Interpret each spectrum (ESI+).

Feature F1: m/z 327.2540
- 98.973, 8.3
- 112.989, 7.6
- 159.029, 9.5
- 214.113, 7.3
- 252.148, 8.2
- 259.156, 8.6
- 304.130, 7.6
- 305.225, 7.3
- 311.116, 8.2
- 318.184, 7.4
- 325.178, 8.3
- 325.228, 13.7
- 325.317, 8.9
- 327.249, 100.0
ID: Best ion formula, uncertain: C19H35O4+. This ion alone may not settle the call. RT 372 s.

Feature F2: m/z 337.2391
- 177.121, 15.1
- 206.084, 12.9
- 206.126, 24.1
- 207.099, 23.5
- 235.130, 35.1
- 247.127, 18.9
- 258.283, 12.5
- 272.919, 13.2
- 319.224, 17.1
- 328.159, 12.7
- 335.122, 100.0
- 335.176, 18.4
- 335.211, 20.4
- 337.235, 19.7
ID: Best ion formula, uncertain: C20H33O4+. This scan alone may not settle the call. Some main peaks are unassigned, so the spectrum may be mixed. RT 386 s.

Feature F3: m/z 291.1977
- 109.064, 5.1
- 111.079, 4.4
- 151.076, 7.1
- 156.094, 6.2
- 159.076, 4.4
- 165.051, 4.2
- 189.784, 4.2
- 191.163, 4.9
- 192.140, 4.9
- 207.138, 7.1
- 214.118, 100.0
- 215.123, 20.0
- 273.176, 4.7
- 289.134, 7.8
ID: Composition C18H27O3+; not identified further. This scan alone may not settle the call. Some main peaks are unassigned, so the spectrum may be mixed. RT 198 s.

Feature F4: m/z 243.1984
- 95.083, 12.5
- 107.085, 13.7 C8H11+
- 111.113, 8.9
- 123.083, 8.1
- 133.103, 13.8 C10H13+
- 137.095, 13.1
- 189.162, 25.1 C14H21+ (loss of 3 H2O)
- 190.171, 10.6
- 197.188, 100.0 C13H25O+ (loss of CH2O2)
- 198.190, 31.2
- 207.173, 25.7 C14H23O+ (loss of 2 H2O)
- 208.181, 12.4
- 225.078, 8.3
- 225.184, 33.8 C14H25O2+ (loss of H2O)
ID: Best ion formula, uncertain: C14H27O3+. This scan alone may not settle the call. (p = 0.74). RT 299 s.
Candidates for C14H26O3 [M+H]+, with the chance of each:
5-oxotetradecanoic acid, CCCCCCCCCC(=O)CCCC(=O)O, p=0.18
other, p=0.82

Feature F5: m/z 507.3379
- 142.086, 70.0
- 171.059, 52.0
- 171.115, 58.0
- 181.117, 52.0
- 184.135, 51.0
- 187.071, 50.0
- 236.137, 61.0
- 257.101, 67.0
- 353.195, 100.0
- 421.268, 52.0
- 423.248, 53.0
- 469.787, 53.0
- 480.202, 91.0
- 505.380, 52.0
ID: Best ion formula, uncertain: C29H47O7+. This scan alone may not settle the call. RT 394 s.

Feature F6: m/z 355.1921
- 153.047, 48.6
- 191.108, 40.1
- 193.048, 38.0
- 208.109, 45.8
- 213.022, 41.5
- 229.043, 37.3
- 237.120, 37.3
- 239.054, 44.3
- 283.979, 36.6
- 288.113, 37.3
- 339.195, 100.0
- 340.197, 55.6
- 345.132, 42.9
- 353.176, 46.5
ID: Best ion formula, uncertain: C20H28NaO4+. This scan alone may not settle the call. RT 210 s.

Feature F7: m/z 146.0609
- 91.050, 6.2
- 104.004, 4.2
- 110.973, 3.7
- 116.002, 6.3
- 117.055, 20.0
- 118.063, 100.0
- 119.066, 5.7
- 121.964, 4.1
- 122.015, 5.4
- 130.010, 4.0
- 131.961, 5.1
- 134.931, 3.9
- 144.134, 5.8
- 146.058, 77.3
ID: Best ion formula, uncertain: C9H8NO+. This scan alone may not settle the call. RT 175 s.

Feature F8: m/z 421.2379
- 93.070, 3.3 C7H9+
- 107.966, 3.4
- 149.094, 4.1
- 221.098, 3.5
- 321.150, 4.8
- 343.153, 3.6
- 355.154, 5.9
- 373.164, 5.4
- 385.234, 46.4 C17H38O7P+ (loss of CHNa)
- 386.238, 13.0
- 417.215, 4.0
- 419.205, 3.8
- 419.277, 4.5
- 421.232, 100.0 C18H39NaO7P+ (precursor)
ID: Tentatively Tri(butoxyethyl)phosphate, CCCCOCCOP(=O)(OCCOCCCC)OCCOCCCC (C18H39O7P, [M+Na]+). This scan alone may not settle the call. (p = 0.51). RT 359 s.
Candidates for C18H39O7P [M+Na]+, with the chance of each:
Tri(butoxyethyl)phosphate, CCCCOCCOP(=O)(OCCOCCCC)OCCOCCCC, p=0.51
other, p=0.49

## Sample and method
Organism: Cyanobacteria
Acquired on: maXis
Preparation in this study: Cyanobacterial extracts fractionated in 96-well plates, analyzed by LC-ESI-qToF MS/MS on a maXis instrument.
Method: LC-ESI-qToF MS/MS, maXis
Study: Cyanobacteria
Repository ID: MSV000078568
